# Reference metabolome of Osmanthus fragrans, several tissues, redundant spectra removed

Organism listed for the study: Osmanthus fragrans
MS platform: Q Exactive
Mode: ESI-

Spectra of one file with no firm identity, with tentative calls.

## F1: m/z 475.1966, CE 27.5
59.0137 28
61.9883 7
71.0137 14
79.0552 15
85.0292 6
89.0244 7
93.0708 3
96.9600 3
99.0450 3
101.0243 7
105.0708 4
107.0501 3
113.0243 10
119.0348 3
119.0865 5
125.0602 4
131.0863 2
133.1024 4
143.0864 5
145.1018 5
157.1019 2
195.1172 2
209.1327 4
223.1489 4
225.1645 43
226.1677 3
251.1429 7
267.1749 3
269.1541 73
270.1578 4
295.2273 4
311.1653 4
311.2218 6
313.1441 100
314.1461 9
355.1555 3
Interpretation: Precursor loses C6H10O5 to 313.1441. By mass alone: 119.0865 C9H11-, 113.0243 C5H5O3-, 101.0243 C4H5O3-, 89.0244 C3H5O3-, 85.0292 C4H5O2-, 79.0552 C6H7-, 71.0137 C3H3O2-, 59.0137 C2H3O2-.

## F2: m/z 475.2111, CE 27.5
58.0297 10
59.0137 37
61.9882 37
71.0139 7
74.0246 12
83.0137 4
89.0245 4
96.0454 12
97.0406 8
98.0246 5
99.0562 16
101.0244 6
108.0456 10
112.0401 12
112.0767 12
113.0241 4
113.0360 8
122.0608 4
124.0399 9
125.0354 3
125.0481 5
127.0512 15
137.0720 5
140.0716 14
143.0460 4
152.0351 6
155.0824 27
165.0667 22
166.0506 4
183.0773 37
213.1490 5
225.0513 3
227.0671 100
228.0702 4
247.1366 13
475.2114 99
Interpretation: By mass alone: 140.0716 C7H10NO2-, 127.0512 C5H7N2O2-, 113.0360 C4H5N2O2-, 112.0767 C6H10NO-, 112.0401 C5H6NO2-, 108.0456 C6H6NO-, 101.0244 C4H5O3-, 99.0562 C4H7N2O-, 97.0406 C4H5N2O-, 96.0454 C5H6NO-, 74.0246 C2H4NO2-, 71.0139 C3H3O2-, 59.0137 C2H3O2-, 58.0297 C2H4NO-.

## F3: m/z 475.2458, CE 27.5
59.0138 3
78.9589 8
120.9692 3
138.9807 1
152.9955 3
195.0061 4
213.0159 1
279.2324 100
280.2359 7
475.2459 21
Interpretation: Ion formula C23H40O8P-; adduct and structure open.

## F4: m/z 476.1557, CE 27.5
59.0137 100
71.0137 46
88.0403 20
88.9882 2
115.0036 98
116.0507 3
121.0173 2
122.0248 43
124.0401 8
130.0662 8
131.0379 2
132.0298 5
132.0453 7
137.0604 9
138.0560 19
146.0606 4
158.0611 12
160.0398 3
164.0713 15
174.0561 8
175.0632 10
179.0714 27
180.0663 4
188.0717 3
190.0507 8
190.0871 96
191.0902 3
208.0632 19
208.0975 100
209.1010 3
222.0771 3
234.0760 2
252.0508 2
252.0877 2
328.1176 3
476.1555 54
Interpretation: By mass alone: 158.0611 C10H8NO-, 138.0560 C7H8NO2-, 130.0662 C9H8N-, 115.0036 C4H3O4-, 88.0403 C3H6NO2-, 71.0137 C3H3O2-, 59.0137 C2H3O2-.

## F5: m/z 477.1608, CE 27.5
55.0187 1
57.0344 4 C3H5O-
58.0059 1
59.0137 24 C2H3O2-
71.0137 41 C3H3O2-
72.9932 1
73.0293 2
83.0137 2
85.0294 38 C4H5O2-
87.0087 2
89.0243 24 C3H5O3-
95.0138 17 C5H3O2-
96.9601 5
101.0243 9 C4H5O3-
108.0216 49 C6H4O2-•
109.0241 1
113.0244 100 C5H5O3-
114.0278 2
119.0349 7 C4H7O4-
123.0452 5 C7H7O2-
125.0240 1
131.0350 2
134.0367 1
135.0450 6 C8H7O2-
143.0348 6 C6H7O4-
149.0456 1
150.0319 1
151.0396 5 C8H7O3-
153.0558 2
161.0454 21 C6H9O5-
179.0558 6 C6H11O6-
315.1076 5
459.1500 2
477.1612 13 precursor
Interpretation: [M-H]- of C20H30O13; a weak lead is Scroside D, OCC1OC(OC2C(O)C(CO)OC(OCCc3ccc(O)c(O)c3)C2O)C(O)C(O)C1O or something close to it. Confidence 0.52.

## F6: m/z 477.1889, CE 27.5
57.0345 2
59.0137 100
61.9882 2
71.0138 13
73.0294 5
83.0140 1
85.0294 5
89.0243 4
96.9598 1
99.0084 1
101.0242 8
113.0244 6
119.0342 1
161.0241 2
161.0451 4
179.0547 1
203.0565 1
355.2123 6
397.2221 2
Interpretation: By mass alone: 113.0244 C5H5O3-, 101.0242 C4H5O3-, 85.0294 C4H5O2-, 73.0294 C3H5O2-, 71.0138 C3H3O2-, 59.0137 C2H3O2-.

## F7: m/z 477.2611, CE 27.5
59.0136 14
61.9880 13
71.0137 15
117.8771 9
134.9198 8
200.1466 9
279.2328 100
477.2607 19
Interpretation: Ranked ion formulas (unconfirmed): C25H37N2O7-, score 0.52. Under C25H37N2O7-: assigned ions: 279.2328 C18H31O2-, 71.0137 C3H3O2-, 59.0136 C2H3O2-.

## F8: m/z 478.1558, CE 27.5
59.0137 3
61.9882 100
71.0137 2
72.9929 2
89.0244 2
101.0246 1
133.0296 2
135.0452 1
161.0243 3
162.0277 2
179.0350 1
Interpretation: Ranked ion formulas (unconfirmed): C19H28NO13-, score 0.44.
